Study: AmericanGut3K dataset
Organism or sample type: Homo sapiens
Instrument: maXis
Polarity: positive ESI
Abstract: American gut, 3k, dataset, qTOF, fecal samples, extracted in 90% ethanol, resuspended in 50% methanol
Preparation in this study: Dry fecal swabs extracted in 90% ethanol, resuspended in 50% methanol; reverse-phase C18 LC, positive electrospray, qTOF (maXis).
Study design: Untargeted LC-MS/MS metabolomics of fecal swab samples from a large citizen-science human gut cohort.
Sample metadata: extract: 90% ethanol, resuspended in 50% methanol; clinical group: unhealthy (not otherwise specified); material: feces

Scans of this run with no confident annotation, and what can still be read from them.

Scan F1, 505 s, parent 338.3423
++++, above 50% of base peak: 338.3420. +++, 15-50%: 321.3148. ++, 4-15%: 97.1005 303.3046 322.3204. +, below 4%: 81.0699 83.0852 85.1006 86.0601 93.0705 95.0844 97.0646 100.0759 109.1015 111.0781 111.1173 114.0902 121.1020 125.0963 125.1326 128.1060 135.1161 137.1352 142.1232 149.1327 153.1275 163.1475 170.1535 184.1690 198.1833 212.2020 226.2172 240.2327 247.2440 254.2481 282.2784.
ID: Tentatively the lipid FA 22:1 amide (C22H43NO, [M+H]+).
Annotated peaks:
  81.0699 C6H9+
  83.0852 C6H11+
  85.1006 C6H13+
  86.0601 C4H8NO+
  93.0705 C7H9+
  95.0844 C7H11+
  97.0646 C6H9O+
  97.1005 C7H13+
  100.0759 C5H10NO+
  109.1015 C8H13+
  111.1173 C8H15+
  114.0902 C6H12NO+
  125.0963 C8H13O+
  125.1326 C9H17+
  128.1060 C7H14NO+
  135.1161 C10H15+
  142.1232 C8H16NO+
  149.1327 C11H17+
  153.1275 C10H17O+
  163.1475 C12H19+
  170.1535 C10H20NO+
  184.1690 C11H22NO+
  240.2327 C15H30NO+ (C7H14 lost)
  254.2481 C16H32NO+ (C6H12 lost)
  282.2784 C18H36NO+ (C4H8 lost)
  303.3046 C22H39+ (H2O + NH3 lost)
  321.3148 C22H41O+ (NH3 lost)
  338.3420 C22H44NO+ (precursor)

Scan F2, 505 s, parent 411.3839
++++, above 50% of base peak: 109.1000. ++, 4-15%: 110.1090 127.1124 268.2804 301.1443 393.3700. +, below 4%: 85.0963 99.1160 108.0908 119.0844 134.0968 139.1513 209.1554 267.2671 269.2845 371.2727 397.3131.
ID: The ion is C26H51O3+. A better scan would help confirm this.

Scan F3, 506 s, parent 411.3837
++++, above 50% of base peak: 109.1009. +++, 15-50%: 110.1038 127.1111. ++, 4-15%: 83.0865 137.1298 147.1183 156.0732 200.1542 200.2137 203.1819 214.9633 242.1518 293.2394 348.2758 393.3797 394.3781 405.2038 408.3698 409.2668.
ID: Ion C26H51O3+, likely [M+H]+ of C26H50O3; structure open. A better scan would help confirm this.
Annotated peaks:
  109.1009 C8H13+
  127.1111 C8H15O+

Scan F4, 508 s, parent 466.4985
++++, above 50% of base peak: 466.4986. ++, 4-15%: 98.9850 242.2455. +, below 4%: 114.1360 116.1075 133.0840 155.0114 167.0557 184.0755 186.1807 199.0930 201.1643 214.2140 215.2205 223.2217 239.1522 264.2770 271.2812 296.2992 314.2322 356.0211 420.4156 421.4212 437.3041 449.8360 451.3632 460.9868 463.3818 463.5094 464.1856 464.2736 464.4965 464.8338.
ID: Ion formula probably C31H64NO+. A better scan would help confirm this.

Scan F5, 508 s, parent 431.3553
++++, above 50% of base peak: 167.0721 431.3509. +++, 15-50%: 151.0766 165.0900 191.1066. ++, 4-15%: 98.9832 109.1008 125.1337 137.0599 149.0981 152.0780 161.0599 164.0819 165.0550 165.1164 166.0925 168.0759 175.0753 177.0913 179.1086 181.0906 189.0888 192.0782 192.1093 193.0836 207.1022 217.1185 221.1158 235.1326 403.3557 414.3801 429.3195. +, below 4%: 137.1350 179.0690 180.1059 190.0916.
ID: Low-mass fragments fit 137.0599 C8H9O2+, 109.1008 C8H13+. Formula: undetermined. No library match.

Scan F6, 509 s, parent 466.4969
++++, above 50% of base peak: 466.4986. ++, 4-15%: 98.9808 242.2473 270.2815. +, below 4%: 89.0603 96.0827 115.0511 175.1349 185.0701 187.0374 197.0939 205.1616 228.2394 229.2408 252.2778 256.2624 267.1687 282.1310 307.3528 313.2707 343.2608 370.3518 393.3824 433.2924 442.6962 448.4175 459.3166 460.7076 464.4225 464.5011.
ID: Ion formula probably C31H64NO+. A better scan would help confirm this.

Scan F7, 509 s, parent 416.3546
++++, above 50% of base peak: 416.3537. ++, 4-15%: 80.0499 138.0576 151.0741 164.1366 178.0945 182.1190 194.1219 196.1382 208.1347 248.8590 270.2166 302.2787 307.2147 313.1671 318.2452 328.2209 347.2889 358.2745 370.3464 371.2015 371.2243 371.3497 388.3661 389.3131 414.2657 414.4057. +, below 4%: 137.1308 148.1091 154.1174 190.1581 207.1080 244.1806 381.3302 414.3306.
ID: Ion formula probably C27H46NO2+. A better scan would help confirm this.

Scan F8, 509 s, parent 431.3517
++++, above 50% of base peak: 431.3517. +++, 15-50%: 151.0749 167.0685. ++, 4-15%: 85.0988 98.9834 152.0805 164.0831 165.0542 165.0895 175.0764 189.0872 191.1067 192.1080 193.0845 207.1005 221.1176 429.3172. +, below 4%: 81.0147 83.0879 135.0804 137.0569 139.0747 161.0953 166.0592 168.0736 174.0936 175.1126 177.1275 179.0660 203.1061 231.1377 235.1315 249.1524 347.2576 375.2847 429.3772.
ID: Ion formula probably C28H47O3+. A better scan would help confirm this.

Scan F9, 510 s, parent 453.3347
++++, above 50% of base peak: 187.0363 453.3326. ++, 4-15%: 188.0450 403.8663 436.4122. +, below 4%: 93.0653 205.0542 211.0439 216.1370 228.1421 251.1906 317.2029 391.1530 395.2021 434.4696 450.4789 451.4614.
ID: Ion formula probably C28H46NaO3+. This ion alone may not settle the call.
Annotated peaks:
  187.0363 C9H8NaO3+
  188.0450 C9H9NaO3+•
  453.3326 C28H46NaO3+ (precursor)

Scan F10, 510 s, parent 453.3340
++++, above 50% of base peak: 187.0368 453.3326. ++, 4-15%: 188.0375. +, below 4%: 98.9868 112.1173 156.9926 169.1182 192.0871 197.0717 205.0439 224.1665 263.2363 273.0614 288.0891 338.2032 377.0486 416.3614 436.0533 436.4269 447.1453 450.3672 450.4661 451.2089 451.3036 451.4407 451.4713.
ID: Ion formula probably C28H46NaO3+. This ion alone may not settle the call.
Annotated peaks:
  187.0368 C9H8NaO3+
  453.3326 C28H46NaO3+ (precursor)

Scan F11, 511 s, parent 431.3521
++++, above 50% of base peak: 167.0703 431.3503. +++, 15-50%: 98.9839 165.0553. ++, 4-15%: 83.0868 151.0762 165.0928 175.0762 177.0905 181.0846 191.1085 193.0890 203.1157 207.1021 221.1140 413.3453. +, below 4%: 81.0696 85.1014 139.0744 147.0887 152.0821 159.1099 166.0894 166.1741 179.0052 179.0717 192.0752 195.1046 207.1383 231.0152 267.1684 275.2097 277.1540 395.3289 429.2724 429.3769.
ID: Ion formula probably C28H47O3+. A better scan would help confirm this.
Annotated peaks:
  81.0696 C6H9+
  139.0744 C8H11O2+
  165.0553 C9H9O3+
  167.0703 C9H11O3+
  177.0905 C11H13O2+
  181.0846 C10H13O3+
  207.1021 C12H15O3+
  207.1383 C13H19O2+
  395.3289 C28H43O+ (2 H2O lost)
  431.3503 C28H47O3+ (precursor)

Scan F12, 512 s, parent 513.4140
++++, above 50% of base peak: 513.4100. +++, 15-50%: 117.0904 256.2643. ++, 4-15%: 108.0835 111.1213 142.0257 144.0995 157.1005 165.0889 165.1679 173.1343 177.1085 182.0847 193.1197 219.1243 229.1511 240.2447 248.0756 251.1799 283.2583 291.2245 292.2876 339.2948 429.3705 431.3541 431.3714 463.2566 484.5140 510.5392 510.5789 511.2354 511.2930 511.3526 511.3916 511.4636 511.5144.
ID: Ion formula probably C28H58NaO6+. This ion alone may not settle the call.

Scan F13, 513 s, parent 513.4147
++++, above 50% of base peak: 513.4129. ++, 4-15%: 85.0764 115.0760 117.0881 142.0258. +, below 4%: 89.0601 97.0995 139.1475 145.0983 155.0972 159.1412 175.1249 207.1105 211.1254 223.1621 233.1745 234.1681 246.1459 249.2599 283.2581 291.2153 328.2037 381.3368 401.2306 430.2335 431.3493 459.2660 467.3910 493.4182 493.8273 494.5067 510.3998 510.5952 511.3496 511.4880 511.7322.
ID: Ion formula probably C30H57O6+.

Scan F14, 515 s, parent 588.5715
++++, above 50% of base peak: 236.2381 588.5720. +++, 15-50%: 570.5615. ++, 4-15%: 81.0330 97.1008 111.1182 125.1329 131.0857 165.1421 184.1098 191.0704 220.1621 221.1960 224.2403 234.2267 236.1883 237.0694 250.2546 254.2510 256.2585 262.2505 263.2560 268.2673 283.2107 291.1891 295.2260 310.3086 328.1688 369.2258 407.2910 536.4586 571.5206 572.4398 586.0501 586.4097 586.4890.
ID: Ion formula probably C39H74NO2+.

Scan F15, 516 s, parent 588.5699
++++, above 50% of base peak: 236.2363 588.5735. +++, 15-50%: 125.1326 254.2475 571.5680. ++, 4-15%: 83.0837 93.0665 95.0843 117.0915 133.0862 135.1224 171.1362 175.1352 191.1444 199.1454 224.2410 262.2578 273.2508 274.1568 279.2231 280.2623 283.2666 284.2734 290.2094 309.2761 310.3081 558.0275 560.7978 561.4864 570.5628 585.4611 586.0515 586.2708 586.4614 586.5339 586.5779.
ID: Ion formula probably C39H74NO2+. A better scan would help confirm this.
Annotated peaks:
  117.0915 C6H13O2+
  125.1326 C9H17+
  236.2363 C16H30N+
  254.2475 C16H32NO+
  280.2623 C18H34NO+
  571.5680 C39H73NO+•
  588.5735 C39H74NO2+ (precursor)

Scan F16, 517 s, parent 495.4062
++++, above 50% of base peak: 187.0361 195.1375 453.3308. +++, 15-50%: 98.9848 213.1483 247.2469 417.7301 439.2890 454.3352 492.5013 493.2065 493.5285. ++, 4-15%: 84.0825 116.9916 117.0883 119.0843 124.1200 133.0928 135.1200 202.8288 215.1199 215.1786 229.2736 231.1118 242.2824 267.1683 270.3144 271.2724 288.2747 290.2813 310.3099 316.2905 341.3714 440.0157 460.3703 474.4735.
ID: Ion formula probably C30H55O5+. A better scan would help confirm this.
